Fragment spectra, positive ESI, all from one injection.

{"Title": "F1", "PrecursorMz": 553.2567, "msms": [[553.2570, 100, "precursor"], [296.1996, 27, "C17H28O4+•"], [493.3793, 11], [295.1968, 8]]}
Result: Best ion formula, uncertain: C33H38NaO6+. This ion alone may not settle the call. (p = 0.62). RT = 2.2 min

{"Title": "F2", "PrecursorMz": 600.4689, "msms": [[600.4680, 100, "precursor"], [415.2511, 16, "C18H39O10+"], [537.2755, 6], [119.0847, 5, "C9H11+"], [419.1923, 3], [177.1107, 3], [133.0838, 3], [371.2411, 2], [582.3008, 2], [89.0625, 2], [221.1357, 1], [477.2600, 1], [464.2667, 1], [513.2454, 1], [459.2427, 1]]}
Result: Tentatively Polidocanol, CCCCCCCCCCCCOCCOCCOCCOCCOCCOCCOCCOCCOCCO or a related isomer (C30H62O10, [M+NH4]+). Class: Organooxygen compounds. (p = 0.64). RT = 2.9 min.
Ranked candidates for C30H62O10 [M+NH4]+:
- Polidocanol, CCCCCCCCCCCCOCCOCCOCCOCCOCCOCCOCCOCCOCCO: 0.64
- not listed: 0.36

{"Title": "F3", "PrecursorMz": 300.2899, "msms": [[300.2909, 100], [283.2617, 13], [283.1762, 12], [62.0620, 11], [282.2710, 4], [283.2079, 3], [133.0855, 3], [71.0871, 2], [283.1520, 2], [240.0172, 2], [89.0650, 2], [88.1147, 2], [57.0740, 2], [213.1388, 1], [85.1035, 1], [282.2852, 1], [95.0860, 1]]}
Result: Best ion formula, uncertain: C18H38NO2+. This scan alone may not settle the call. RT = 2.3 min

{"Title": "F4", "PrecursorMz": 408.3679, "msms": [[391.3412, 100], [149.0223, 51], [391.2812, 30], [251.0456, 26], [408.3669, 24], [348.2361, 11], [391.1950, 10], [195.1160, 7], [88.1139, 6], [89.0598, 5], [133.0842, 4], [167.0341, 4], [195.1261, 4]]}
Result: Tentatively 2-[2-[2-(2-tetradecoxyethoxy)ethoxy]ethoxy]ethanol, CCCCCCCCCCCCCCOCCOCCOCCOCCO or a related isomer (C22H46O5, [M+NH4]+). RT = 2.6 min

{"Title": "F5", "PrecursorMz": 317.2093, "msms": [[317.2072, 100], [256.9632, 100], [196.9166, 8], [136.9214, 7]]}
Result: Best ion formula, uncertain: C18H30NaO3+. This ion alone may not settle the call. RT = 2.6 min

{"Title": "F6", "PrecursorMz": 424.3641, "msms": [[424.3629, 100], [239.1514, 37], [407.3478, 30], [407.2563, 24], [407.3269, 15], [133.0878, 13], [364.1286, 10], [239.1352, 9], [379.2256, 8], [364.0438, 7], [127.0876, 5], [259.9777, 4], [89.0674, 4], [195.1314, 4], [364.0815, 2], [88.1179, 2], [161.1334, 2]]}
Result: Best ion formula, uncertain: C22H50NO6+. This scan alone may not settle the call. RT = 2.4 min

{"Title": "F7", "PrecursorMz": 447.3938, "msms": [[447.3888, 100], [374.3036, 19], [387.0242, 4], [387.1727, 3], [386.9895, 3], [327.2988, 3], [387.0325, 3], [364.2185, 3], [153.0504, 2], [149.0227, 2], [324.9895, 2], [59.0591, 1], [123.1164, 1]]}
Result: Low-mass fragments fit 123.1164 C9H15+. Tentative formulas, best first: C28H51N2O2+ (32% of fragment height). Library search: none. RT = 2.9 min

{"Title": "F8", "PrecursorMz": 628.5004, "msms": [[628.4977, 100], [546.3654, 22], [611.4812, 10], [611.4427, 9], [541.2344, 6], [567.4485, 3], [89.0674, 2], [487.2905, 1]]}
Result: Best ion formula, uncertain: C32H70NO10+. This scan alone may not settle the call. RT = 2.3 min

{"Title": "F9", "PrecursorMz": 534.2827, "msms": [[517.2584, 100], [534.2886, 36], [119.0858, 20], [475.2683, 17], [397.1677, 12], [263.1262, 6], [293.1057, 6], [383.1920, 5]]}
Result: Precursor loses NH3 to 517.2584. Low-mass fragments fit 119.0858 C9H11+. Tentative formulas, best first: C30H39F3NO4+ (90% of fragment height). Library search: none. RT = 1.9 min

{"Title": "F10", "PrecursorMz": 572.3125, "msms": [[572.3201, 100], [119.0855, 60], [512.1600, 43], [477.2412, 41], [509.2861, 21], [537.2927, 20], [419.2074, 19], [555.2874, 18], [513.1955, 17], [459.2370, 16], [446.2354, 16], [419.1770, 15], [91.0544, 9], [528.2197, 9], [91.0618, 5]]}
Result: Precursor loses NH3 to 555.2874. Low-mass fragments fit 119.0855 C9H11+, 91.0544 C7H7+. Formula: undetermined. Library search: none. RT = 3.0 min

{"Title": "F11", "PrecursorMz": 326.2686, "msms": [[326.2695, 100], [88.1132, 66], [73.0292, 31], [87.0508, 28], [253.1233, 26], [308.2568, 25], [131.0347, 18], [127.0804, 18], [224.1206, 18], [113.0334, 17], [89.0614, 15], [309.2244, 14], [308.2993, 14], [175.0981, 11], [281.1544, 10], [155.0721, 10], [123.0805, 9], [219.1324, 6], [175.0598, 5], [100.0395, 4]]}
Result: Best ion formula, uncertain: C19H36NO3+. RT = 2.3 min

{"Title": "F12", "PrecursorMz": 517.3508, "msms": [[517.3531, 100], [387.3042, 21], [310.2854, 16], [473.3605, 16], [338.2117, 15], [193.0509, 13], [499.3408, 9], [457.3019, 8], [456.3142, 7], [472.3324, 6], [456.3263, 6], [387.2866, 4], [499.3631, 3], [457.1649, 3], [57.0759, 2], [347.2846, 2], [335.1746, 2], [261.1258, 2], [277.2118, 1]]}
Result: Precursor loses H2O to 499.3408, CO2 to 473.3605, CH3NO to 472.3324. Formula: undetermined. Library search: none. RT = 3.1 min

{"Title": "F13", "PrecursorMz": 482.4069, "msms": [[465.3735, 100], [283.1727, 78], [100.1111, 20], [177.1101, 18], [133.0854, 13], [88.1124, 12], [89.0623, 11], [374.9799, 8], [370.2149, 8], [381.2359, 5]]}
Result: Low-mass fragments fit 100.1111 C6H14N+, 88.1124 C5H14N+. Formula: undetermined. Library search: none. RT = 1.8 min

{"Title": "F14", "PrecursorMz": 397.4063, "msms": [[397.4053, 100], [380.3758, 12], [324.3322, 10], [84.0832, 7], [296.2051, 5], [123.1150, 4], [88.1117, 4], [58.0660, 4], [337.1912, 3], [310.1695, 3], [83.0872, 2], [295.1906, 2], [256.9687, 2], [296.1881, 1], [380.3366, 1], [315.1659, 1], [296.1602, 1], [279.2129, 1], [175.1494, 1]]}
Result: Low-mass fragments fit 88.1117 C5H14N+, 58.0660 C3H8N+. Formula: undetermined. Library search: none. RT = 2.3 min

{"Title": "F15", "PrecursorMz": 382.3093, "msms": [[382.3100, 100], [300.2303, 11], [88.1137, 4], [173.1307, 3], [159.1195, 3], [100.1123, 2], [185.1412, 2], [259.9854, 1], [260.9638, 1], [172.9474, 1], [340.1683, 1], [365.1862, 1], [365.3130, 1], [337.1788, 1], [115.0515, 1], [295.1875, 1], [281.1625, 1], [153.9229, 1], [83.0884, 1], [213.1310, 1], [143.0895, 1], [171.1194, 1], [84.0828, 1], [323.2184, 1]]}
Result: Best ion formula, uncertain: C26H40NO+. RT = 2.9 min

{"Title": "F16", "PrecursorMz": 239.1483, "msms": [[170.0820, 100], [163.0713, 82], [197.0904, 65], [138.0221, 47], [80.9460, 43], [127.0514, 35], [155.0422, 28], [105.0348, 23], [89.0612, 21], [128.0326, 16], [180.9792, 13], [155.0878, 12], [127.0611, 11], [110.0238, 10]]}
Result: Formula: undetermined. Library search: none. RT = 2.7 min

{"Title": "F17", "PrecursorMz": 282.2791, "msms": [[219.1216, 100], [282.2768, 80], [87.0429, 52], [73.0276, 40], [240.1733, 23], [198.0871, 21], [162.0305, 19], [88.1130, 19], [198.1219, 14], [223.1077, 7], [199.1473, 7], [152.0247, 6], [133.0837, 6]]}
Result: Best ion formula, uncertain: C18H36NO+. This ion alone may not settle the call. RT = 1.8 min

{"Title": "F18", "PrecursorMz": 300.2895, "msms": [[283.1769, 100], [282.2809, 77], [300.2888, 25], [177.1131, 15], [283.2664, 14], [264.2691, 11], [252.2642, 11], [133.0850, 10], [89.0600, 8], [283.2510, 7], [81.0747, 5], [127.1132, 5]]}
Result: Ion C18H38NO2+, likely [M+H]+ of C18H37NO2; structure open. RT = 1.9 min

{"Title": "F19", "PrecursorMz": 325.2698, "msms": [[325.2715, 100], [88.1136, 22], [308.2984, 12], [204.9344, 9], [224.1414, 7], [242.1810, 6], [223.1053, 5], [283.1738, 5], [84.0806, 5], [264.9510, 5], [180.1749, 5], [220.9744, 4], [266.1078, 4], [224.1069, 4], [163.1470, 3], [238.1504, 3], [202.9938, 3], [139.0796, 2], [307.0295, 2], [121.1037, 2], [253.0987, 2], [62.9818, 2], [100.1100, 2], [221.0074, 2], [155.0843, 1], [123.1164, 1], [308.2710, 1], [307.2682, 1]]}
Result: Low-mass fragments fit 123.1164 C9H15+, 84.0806 C5H10N+. Commonly read as 84.0806 (lysine or pipecolate immonium), though other structures fit. Formula: undetermined. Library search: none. RT = 2.9 min

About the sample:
Species: Homo sapiens
Study design: Study of how chronic exercise training and an acute exercise session affect metabolic risk factors and adipose tissue in overweight adults. Adipose tissue was sampled before and one hour after a 1 h exercise session. Pooled plasma, lipid standards and experiment pools serve as controls.
This injection: material: subcutaneous adipose tissue; method: QTOF positive mode; treatment: before acute exercise
Dataset: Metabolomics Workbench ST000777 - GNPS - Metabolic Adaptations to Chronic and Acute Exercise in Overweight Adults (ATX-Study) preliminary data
